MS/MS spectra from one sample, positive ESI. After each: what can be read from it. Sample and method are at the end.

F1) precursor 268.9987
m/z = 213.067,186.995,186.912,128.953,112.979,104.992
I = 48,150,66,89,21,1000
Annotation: Likely salt cluster ion: C6H9O6Na4+. This scan alone may not settle the call. Eluted at 2.9 min.

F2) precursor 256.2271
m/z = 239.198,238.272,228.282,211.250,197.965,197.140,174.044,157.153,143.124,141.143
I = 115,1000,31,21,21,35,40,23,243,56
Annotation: Tentative composition C15H30NO2+. This scan alone may not settle the call. Some main peaks are unassigned, so the spectrum may be mixed. Eluted at 3.8 min.

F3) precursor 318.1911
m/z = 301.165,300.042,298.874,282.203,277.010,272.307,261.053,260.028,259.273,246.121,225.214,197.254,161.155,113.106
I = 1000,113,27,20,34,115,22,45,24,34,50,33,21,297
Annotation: Losses from the precursor: NH3 to 301.165. Candidate ion formulas, none certain: C15H28NO6+, score 0.28. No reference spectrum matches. Eluted at 3.8 min.

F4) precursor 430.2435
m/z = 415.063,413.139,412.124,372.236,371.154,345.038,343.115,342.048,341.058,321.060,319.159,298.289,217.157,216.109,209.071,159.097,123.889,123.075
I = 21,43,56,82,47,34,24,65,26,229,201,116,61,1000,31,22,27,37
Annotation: Tentative composition C22H32N5O4+. Eluted at 4.0 min.
Annotated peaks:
  216.109: C7H14N5O3+

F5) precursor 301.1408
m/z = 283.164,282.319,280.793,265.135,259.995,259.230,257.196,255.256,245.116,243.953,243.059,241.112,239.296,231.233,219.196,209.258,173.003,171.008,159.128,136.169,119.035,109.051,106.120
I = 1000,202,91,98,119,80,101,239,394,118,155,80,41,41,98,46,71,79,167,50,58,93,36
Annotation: The ion is C16H22NaO4+. Another ion of the same compound would help confirm this. Some main peaks are unassigned, so the spectrum may be mixed. Eluted at 4.0 min.

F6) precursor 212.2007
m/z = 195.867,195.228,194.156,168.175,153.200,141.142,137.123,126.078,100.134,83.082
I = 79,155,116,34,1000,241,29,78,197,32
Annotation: Tentative composition C13H26NO+. This scan alone may not settle the call. Some main peaks are unassigned, so the spectrum may be mixed. Eluted at 4.1 min.

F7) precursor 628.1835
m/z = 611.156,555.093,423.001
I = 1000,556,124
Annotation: Candidate ion formulas, none certain: C25H35NNaO16+, score 0.43. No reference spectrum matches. Eluted at 4.2 min.

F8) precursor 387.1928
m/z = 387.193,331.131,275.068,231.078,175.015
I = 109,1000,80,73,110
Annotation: Losses from the precursor: C4H8 to 331.131. Candidate ion formulas, none certain: C19H32O6P+, score 0.21. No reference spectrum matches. Eluted at 4.7 min.

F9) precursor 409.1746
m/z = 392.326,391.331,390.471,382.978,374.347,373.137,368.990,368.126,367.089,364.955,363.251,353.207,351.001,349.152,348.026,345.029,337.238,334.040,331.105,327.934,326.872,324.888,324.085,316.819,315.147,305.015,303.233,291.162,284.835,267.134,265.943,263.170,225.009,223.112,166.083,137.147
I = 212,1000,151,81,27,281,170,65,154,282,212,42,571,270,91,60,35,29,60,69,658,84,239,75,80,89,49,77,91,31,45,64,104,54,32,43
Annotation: Tentative composition C23H25N2O5+. Some main peaks are unassigned, so the spectrum may be mixed. Eluted at 4.7 min.

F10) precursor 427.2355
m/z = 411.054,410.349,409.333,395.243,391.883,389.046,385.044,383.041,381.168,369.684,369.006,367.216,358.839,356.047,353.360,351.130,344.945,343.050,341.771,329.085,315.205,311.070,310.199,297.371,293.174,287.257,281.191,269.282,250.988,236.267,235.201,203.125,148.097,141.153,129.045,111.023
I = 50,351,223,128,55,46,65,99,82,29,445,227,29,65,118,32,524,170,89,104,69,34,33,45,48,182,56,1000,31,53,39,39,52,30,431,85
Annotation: Losses from the precursor: C2H4O2 to 367.216. By mass alone: 129.045 C8H5N2+. No formula scored well. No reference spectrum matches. Eluted at 4.9 min.

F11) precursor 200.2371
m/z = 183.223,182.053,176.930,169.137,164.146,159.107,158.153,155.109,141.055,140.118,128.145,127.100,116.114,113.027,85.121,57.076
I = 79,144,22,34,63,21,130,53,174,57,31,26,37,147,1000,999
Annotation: Tentative composition C13H30N+. Some main peaks are unassigned, so the spectrum may be mixed. Eluted at 5.1 min.

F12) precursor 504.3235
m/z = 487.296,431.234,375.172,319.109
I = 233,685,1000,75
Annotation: Tentative composition C29H47NO4P+. Eluted at 5.2 min.
Annotated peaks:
  319.109: C17H20O4P+
  375.172: C21H28O4P+
  431.234: C25H36O4P+ (loss of C4H11N)
  487.296: C29H44O4P+ (loss of NH3)
Ranked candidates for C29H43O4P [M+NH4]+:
  47% CC(C)(C)c1cc2c(c(C(C)(C)C)c1)OP(=O)(O)Oc1c(cc(C(C)(C)C)cc1C(C)(C)C)C2
  53% not listed

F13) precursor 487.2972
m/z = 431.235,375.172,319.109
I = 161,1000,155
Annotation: [M+H]+ of C29H43O4P; best candidate, uncertain: CC(C)(C)c1cc2c(c(C(C)(C)C)c1)OP(=O)(O)Oc1c(cc(C(C)(C)C)cc1C(C)(C)C)C2. Eluted at 5.4 min.
Annotated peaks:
  319.109: C17H20O4P+
  375.172: C21H28O4P+
  431.235: C25H36O4P+ (loss of C4H8)
Ranked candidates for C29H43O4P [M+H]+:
  53% CC(C)(C)c1cc2c(c(C(C)(C)C)c1)OP(=O)(O)Oc1c(cc(C(C)(C)C)cc1C(C)(C)C)C2
  4% CC(C)(C)c1ccc2c(C(C)(C)C)c1Cc1c(C(C)(C)C)ccc(c1C(C)(C)C)OP(=O)(O)O2
  4% COP1(=O)Oc2c(cc(C(C)(C)C)cc2C(C)(C)C)-c2cc(C(C)(C)C)cc(C(C)(C)C)c2O1
  4% CC(C)(C)c1cc2c(c(C(C)(C)C)c1)Cc1c(cc(C(C)(C)C)cc1C(C)(C)C)OP(=O)(O)O2
  35% not listed

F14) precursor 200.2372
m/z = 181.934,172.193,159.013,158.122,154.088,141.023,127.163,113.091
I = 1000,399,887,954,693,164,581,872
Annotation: Tentative composition C13H30N+. Some main peaks are unassigned, so the spectrum may be mixed. Eluted at 5.5 min.

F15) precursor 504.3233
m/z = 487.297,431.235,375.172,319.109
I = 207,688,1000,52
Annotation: Tentative composition C29H47NO4P+. Eluted at 5.6 min.
Annotated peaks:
  319.109: C17H20O4P+
  375.172: C21H28O4P+
  431.235: C25H36O4P+ (loss of C4H11N)
  487.297: C29H44O4P+ (loss of NH3)
Ranked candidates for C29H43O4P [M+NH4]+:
  47% CC(C)(C)c1cc2c(c(C(C)(C)C)c1)OP(=O)(O)Oc1c(cc(C(C)(C)C)cc1C(C)(C)C)C2
  53% not listed

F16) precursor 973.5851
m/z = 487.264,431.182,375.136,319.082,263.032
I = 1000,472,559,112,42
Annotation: Tentative composition C58H87O8P2+. This scan alone may not settle the call. Eluted at 6.1 min.
Annotated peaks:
  375.136: C20H24O5P+
  487.264: C35H35O2+
Ranked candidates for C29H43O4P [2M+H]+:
  30% CC(C)(C)c1cc2c(c(C(C)(C)C)c1)OP(=O)(O)Oc1c(cc(C(C)(C)C)cc1C(C)(C)C)C2
  70% not listed

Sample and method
Organism: Homo sapiens
Acquired on: LTQ Orbitrap Velos
Method: positive ion mode lipidomics, LC-MS/MS
Material: cultured cells (lipid extract)
Treatment: mock infection
Strain: Huh7 cell line
Time: 48 h post infection
Title: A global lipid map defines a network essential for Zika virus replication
